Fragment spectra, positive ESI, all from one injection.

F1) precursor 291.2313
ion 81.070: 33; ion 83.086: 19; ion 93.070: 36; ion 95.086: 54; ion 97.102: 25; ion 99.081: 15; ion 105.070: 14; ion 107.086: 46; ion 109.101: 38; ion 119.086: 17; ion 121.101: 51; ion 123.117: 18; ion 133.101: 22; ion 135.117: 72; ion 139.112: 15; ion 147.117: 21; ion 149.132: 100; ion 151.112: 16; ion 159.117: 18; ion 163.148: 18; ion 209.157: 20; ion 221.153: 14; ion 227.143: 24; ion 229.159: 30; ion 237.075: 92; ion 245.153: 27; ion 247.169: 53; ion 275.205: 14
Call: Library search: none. No confident formula. Fragments with one fitting formula: 163.148 C12H19+, 159.117 C12H15+, 149.132 C11H17+, 147.117 C11H15+, 135.117 C10H15+, 123.117 C9H15+, 119.086 C9H11+, 109.101 C8H13+, 107.086 C8H11+, 105.070 C8H9+, 99.081 C6H11O+, 97.102 C7H13+, 95.086 C7H11+, 93.070 C7H9+, 83.086 C6H11+, 81.070 C6H9+. Retention time: 296 s.

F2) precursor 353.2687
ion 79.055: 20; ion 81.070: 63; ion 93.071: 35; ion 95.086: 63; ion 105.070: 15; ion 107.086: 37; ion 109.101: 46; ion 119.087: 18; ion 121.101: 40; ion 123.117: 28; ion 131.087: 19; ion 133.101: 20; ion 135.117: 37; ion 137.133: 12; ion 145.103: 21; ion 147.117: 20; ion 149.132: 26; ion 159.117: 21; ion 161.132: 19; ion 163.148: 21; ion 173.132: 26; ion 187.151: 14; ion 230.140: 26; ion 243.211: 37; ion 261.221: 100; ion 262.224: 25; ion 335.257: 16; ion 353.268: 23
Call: Tentatively the lipid MG 18:3 (C21H36O4, [M+H]+). Retention time: 302 s.
Peak formulas, by exact mass: m/z 79.055 C6H7+; m/z 81.070 C6H9+; m/z 95.086 C7H11+; m/z 105.070 C8H9+; m/z 107.086 C8H11+; m/z 109.101 C8H13+; m/z 123.117 C9H15+; m/z 135.117 C10H15+; m/z 137.133 C10H17+; m/z 147.117 C11H15+; m/z 149.132 C11H17+; m/z 159.117 C12H15+; m/z 161.132 C12H17+; m/z 163.148 C12H19+; m/z 173.132 C13H17+; m/z 243.211 C18H27+; m/z 261.221 C18H29O+ (C3H8O3 lost); m/z 335.257 C21H35O3+ (H2O lost); m/z 353.268 C21H37O4+ precursor

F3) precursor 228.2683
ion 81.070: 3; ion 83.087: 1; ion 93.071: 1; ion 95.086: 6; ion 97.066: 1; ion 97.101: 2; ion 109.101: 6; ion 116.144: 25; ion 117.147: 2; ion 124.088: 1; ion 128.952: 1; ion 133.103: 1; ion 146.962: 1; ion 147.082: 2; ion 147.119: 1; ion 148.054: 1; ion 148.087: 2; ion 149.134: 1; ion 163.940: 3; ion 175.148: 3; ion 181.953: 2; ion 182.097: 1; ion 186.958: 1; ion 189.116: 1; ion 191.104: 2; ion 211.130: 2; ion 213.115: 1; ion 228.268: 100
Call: The ion is C15H34N+. Class: Organonitrogen compounds. A better scan would help confirm this. Retention time: 279 s.
Peak formulas, by exact mass: m/z 97.101 C7H13+; m/z 116.144 C7H18N+; m/z 228.268 C15H34N+ precursor

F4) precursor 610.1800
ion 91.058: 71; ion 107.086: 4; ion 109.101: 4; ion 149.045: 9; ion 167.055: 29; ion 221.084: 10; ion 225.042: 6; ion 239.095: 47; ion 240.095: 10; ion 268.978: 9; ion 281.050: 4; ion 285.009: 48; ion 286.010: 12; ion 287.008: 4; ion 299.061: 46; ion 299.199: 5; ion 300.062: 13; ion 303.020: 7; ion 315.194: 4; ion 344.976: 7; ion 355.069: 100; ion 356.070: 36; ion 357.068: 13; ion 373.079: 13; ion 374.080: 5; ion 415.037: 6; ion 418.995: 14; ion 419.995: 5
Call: Reads as siloxane background ion. Retention time: 298 s.

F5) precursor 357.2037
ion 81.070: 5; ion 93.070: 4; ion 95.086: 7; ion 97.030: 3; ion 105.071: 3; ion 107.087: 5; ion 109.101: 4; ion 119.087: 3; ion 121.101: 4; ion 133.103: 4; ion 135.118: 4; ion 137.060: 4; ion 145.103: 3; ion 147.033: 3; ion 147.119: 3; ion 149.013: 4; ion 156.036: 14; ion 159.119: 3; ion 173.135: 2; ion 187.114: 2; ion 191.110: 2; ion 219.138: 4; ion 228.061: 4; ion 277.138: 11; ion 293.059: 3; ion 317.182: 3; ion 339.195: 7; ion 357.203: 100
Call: Likely formula C20H30O4 ([M+Na]+, ion C20H30NaO4+). Retention time: 287 s.

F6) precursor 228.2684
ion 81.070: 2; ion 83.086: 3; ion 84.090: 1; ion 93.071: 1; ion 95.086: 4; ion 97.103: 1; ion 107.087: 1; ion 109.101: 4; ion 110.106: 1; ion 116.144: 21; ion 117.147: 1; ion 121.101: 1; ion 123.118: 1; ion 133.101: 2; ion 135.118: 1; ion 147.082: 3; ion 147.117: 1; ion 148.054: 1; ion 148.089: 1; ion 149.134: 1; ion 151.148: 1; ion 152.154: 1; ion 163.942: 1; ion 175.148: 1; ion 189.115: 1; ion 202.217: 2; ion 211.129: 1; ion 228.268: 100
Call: The ion is C15H34N+. Class: Organonitrogen compounds. A better scan would help confirm this. Retention time: 291 s.
Peak formulas, by exact mass: m/z 83.086 C6H11+; m/z 116.144 C7H18N+; m/z 228.268 C15H34N+ precursor

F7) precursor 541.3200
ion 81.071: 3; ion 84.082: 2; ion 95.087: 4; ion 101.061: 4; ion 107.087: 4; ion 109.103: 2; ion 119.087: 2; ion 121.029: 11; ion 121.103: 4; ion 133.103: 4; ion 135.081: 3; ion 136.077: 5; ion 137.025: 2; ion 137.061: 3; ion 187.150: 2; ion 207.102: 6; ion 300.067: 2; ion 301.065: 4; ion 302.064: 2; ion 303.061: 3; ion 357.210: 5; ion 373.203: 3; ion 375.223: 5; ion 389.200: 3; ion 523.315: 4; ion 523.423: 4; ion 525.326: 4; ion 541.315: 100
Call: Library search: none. No confident formula. Fragments with one fitting formula: 135.081 C9H11O+. Retention time: 276 s.

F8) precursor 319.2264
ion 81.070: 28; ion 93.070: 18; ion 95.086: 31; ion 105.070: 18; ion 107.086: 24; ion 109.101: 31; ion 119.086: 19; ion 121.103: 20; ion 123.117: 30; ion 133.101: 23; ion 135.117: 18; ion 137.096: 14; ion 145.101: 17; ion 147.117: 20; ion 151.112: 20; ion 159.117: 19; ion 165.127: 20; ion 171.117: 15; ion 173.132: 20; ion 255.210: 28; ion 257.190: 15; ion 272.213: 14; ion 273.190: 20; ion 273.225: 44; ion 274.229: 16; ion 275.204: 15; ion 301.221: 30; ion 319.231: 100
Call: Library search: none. No confident formula. Precursor loses CH2O2 + H2O to 255.210. Fragments with one fitting formula: 173.132 C13H17+, 171.117 C13H15+, 159.117 C12H15+, 151.112 C10H15O+, 147.117 C11H15+, 145.101 C11H13+, 137.096 C9H13O+, 135.117 C10H15+, 123.117 C9H15+, 119.086 C9H11+, 109.101 C8H13+, 107.086 C8H11+, 105.070 C8H9+, 95.086 C7H11+, 93.070 C7H9+, 81.070 C6H9+. Retention time: 279 s.

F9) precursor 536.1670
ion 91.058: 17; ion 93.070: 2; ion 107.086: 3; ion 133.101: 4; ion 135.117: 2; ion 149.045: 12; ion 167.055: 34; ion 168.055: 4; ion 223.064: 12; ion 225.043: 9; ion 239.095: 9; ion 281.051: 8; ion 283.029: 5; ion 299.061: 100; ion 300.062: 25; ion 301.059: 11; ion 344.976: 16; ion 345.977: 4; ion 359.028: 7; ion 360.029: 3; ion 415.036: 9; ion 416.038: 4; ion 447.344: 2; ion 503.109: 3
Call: Reads as siloxane background ion. Retention time: 284 s.

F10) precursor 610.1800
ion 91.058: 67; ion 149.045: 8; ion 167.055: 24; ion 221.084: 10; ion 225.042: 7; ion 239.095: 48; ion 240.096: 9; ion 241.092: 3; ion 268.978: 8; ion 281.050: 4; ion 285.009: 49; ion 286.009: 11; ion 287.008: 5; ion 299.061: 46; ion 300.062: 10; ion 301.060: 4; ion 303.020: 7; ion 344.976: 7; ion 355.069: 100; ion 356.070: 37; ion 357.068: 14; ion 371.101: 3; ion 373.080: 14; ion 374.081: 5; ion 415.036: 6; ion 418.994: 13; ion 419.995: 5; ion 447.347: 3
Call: Reads as siloxane background ion. Retention time: 292 s.

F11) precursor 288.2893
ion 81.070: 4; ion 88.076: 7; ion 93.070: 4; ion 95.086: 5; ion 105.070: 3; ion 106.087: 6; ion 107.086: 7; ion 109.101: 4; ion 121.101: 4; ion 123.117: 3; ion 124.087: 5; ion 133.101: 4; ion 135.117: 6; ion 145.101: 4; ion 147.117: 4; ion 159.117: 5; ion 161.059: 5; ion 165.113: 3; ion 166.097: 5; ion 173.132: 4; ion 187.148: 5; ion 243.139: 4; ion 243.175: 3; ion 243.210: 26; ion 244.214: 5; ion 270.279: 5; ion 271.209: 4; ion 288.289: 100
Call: Tentative composition C17H38NO2+. Retention time: 277 s.

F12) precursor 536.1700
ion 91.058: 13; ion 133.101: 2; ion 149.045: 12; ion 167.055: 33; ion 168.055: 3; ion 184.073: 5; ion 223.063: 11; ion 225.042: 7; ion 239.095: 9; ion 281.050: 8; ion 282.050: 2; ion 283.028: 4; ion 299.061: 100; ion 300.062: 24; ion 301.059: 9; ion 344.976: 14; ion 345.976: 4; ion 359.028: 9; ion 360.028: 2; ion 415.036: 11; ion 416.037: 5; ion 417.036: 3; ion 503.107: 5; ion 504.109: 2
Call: Reads as siloxane background ion. Retention time: 279 s.

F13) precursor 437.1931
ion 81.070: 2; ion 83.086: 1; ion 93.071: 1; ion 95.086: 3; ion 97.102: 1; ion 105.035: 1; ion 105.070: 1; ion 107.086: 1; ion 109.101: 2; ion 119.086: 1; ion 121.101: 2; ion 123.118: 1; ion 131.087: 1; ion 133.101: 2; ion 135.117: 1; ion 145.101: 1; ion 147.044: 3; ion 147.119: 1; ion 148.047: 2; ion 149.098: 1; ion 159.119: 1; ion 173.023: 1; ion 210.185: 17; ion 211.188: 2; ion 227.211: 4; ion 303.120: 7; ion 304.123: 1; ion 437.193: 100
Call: Tentative composition C24H30NaO6+. A better scan would help confirm this. Retention time: 297 s.

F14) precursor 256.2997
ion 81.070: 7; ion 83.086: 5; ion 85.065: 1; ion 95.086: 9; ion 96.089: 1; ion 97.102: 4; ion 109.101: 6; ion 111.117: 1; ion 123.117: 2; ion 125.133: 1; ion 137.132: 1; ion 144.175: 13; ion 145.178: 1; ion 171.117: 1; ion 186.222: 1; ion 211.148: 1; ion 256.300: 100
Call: The ion is C17H38N+. Retention time: 297 s.

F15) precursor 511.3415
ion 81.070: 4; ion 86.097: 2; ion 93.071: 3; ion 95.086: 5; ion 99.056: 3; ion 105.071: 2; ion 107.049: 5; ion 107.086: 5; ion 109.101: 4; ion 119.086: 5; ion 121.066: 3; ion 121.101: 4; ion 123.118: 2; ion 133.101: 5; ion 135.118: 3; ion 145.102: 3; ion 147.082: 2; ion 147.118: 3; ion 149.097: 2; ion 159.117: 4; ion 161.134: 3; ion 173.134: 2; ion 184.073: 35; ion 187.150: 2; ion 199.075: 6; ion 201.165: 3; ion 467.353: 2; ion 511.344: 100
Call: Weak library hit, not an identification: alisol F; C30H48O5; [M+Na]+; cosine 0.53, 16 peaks. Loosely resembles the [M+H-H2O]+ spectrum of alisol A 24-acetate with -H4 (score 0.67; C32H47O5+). No confident formula. Fragments with one fitting formula: 159.117 C12H15+, 135.118 C10H15+, 119.086 C9H11+, 109.101 C8H13+, 107.086 C8H11+, 107.049 C7H7O+, 95.086 C7H11+, 81.070 C6H9+. Retention time: 289 s.

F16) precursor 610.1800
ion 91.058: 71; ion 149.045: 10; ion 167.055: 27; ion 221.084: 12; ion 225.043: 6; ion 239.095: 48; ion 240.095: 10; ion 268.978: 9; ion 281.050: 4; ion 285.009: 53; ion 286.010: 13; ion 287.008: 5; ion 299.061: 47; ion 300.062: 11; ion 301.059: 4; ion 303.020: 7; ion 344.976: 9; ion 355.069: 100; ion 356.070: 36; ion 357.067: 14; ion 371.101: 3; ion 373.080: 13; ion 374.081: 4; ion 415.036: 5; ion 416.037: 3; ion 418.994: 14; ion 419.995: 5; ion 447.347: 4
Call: Reads as siloxane background ion. Retention time: 286 s.

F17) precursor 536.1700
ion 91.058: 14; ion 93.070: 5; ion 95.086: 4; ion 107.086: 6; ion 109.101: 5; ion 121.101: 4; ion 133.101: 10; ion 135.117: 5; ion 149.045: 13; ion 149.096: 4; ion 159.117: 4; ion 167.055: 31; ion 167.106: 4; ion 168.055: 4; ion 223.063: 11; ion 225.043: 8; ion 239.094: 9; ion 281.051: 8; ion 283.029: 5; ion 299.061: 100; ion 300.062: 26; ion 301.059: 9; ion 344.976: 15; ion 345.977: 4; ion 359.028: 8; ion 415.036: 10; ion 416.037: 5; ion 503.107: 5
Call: Reads as siloxane background ion. Retention time: 296 s.

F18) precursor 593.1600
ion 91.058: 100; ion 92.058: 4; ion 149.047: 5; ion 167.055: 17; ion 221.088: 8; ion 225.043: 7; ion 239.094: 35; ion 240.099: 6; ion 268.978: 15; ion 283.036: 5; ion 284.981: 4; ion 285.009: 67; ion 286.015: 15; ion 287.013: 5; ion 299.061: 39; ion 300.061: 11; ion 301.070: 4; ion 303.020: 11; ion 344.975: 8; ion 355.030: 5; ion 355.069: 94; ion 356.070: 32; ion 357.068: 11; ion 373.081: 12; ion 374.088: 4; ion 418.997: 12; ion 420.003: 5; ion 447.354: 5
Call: Reads as siloxane background ion. Retention time: 275 s.

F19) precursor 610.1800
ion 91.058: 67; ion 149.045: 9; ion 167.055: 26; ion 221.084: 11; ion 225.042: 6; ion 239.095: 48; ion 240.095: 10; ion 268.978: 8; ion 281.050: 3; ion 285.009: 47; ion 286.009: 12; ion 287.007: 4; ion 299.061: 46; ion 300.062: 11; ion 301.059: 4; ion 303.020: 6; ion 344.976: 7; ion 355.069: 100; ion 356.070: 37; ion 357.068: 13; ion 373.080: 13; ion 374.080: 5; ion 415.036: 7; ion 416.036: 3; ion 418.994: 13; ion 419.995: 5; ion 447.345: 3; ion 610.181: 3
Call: Reads as siloxane background ion. Retention time: 280 s.

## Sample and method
Species named by the depositors: Homo sapiens
Acquired on: Q Exactive
Preparation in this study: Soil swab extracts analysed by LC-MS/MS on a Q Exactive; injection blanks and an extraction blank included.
Material: soil beneath corpse left hip
Time: 0 days since placement
Treatment: corpse decomposition
Setting: pine forest
Health: pre rupture
Data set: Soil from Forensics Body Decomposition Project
